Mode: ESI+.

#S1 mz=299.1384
83.086 / 4 "C6H11+"; 89.060 / 9; 91.887 / 4; 133.086 / 6; 184.889 / 4
212.131 / 6 "C14H16N2+•"; 225.102 / 4 "C14H13N2O+ (C3H6O2 lost)"; 271.144 / 14 "C16H19N2O2+ (CO lost)"; 284.115 / 4 "C16H16N2O3+•"; 299.139 / 100 "C17H19N2O3+ precursor"
-> Ion C17H19N2O3+, likely [M+H]+ of C17H18N2O3; structure open. Retention 7.2 min.

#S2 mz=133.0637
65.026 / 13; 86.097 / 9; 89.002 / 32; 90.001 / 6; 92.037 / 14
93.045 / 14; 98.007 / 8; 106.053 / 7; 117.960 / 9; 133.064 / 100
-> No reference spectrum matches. Formula: undetermined. Losses from the precursor: HCN to 106.053. Small ions: 93.045 C5H5N2+, 86.097 C5H12N+. Possible markers: 86.097 (leucine or isoleucine immonium). Retention 7.2 min.

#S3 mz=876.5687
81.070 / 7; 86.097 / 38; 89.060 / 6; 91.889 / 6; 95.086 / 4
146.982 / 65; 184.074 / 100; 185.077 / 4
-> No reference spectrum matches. Formula: undetermined. Small ions: 89.060 C4H9O2+, 86.097 C5H12N+, 81.070 C6H9+. Retention 7.3 min.

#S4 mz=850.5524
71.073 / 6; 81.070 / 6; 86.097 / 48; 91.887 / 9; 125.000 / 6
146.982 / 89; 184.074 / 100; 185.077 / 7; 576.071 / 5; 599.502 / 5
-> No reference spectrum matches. Formula: undetermined. Small ions: 86.097 C5H12N+, 81.070 C6H9+. Retention 7.4 min.

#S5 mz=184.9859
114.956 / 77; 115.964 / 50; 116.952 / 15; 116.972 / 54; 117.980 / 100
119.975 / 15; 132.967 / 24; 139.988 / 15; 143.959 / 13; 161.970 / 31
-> Likely inorganic or metal-containing ion. Retention 7.3 min.

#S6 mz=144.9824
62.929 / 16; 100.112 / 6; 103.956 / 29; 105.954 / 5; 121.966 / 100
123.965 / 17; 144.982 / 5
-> Likely inorganic or metal-containing ion. Retention 7.2 min.

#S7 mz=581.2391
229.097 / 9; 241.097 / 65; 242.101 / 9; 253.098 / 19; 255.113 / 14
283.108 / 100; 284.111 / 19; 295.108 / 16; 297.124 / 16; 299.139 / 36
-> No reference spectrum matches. Formula: undetermined. Retention 7.3 min.

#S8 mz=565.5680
81.070 / 7 "C6H9+"; 281.295 / 36 "C18H37N2+"; 282.279 / 100 "C18H36NO+"; 283.283 / 21; 299.306 / 26 "C18H39N2O+"
309.326 / 32 "C20H41N2+"; 310.310 / 92 "C20H40NO+"; 311.314 / 16; 327.337 / 20 "C20H43N2O+"; 498.583 / 5
-> [M+H]+ of C36H72N2O2; probably N-[2-(hexadecanoylamino)ethyl]octadecanamide, CCCCCCCCCCCCCCCCCC(=O)NCCNC(=O)CCCCCCCCCCCCCCC or a near isomer. Retention 7.3 min.
Ranked candidates for C36H72N2O2 [M+H]+: N-[2-(hexadecanoylamino)ethyl]octadecanamide, CCCCCCCCCCCCCCCCCC(=O)NCCNC(=O)CCCCCCCCCCCCCCC 73%; none of these 27%

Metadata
Sample origin: Homo sapiens
MS platform: Q Exactive
Study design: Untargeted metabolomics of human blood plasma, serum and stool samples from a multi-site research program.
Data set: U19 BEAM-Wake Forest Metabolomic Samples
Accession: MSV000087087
